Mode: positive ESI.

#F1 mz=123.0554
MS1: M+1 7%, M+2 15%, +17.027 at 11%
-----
123.0554 83 precursor
96.0447 34 C5H6NO+ (HCN lost)
95.0857 4
95.0496 12
81.0701 12
80.0498 100 C5H6N+ (HNCO lost)
79.0545 7
78.0342 9 C5H4N+ (CH3NO lost)
77.0386 6
67.0546 5 C5H7+ (CN2O lost)
53.0389 30 C4H5+ (C2H2N2O lost)
51.0233 5 C4H3+ (C2H4N2O lost)
-----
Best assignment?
[M+H]+ of C6H6N2O; probably Nicotinamide, NC(=O)c1cccnc1 or a near isomer. Likely class: Pyridines and derivatives. RT = 599 s Collision energy 40.
Ranked candidates for C6H6N2O [M+H]+: Nicotinamide, NC(=O)c1cccnc1 0.46; none of these 0.54

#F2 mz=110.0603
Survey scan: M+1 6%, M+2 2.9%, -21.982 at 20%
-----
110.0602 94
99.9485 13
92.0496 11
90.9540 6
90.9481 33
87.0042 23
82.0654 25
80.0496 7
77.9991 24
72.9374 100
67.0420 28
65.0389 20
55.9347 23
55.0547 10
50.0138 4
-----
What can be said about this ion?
Ion formula probably C6H8NO+. Much of the strong signal is not assigned to this ion. RT = 607 s Collision energy 40.

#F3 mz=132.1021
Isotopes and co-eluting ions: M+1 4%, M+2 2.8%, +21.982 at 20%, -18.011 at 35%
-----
86.0967 100 C5H12N+ (CH2O2 lost)
69.0702 11 C5H9+ (CH5NO2 lost)
55.0546 5 C4H7+ (C2H7NO2 lost)
-----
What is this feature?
[M+H]+ of C6H13NO2; a weak lead is Isoleucine, CCC(C)C(N)C(=O)O or something close to it. Likely class: Carboxylic acids and derivatives. RT = 602 s Collision energy 40.
Ranked candidates for C6H13NO2 [M+H]+: Isoleucine, CCC(C)C(N)C(=O)O 0.26; Leucine, CC(C)CC(N)C(=O)O 0.09; Norleucine, CCCCC(N)C(=O)O 0.03; none of these 0.62

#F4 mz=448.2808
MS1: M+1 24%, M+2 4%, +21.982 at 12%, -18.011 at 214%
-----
180.1020 100 C10H14NO2+
168.1020 15 C9H14NO2+
166.0872 11 C9H12NO2+
162.0916 7 C10H12NO+
150.0920 5 C9H12NO+
138.0915 18 C8H12NO+
126.0913 7 C7H12NO+
120.0811 5 C8H10N+
108.0811 16 C7H10N+
83.0858 10 C6H11+
55.0545 26 C4H7+
-----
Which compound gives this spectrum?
Ion formula probably C24H38N3O5+. RT = 587 s Collision energy 40.

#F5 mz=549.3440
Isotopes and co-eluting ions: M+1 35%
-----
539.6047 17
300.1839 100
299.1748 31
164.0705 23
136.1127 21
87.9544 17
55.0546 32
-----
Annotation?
No confident match or formula. RT = 586 s Collision energy 40.

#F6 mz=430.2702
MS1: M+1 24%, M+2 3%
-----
180.1020 100 C10H14NO2+
168.1021 12 C9H14NO2+
166.0866 10 C9H12NO2+
162.0911 6 C10H12NO+
150.0914 4 C9H12NO+
138.0915 14 C8H12NO+
126.0917 8 C7H12NO+
108.0811 14 C7H10N+
83.0858 9 C6H11+
55.0545 22 C4H7+
-----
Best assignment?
C24H36N3O4+; most likely C24H35N3O4 as [M+H]+. No structure assigned. RT = 582 s Collision energy 40.

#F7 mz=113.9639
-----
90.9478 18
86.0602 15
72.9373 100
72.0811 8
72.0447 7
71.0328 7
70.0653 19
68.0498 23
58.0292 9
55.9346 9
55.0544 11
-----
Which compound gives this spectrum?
No confident match or formula. The spectrum may be mixed. RT = 568 s Collision energy 40.

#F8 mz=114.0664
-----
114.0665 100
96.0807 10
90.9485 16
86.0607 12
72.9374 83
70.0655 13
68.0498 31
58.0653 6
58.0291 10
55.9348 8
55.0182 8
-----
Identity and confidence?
Ion formula probably C4H8N3O+. The spectrum may be mixed. RT = 606 s Collision energy 40.

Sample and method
Source: Homo sapiens
Mass spectrometer: Thermo Fusion Tribrid Orbitrap
Study design: Untargeted metabolomics of human feces was used to find candidate activators of the aryl hydrocarbon receptor produced by gut microbiota. Feces came from people at risk for cardiovascular disease in a crossover feeding trial with defined diets.
Sample metadata: material: feces; extract: 80% methanol with 0.1% formic acid; chromatography: Reversed phase; BEH C18 column (2.1 × 100 mm, 1.7 µm particle size; ); treatment: defined diet
Project: Global profiling for human feces
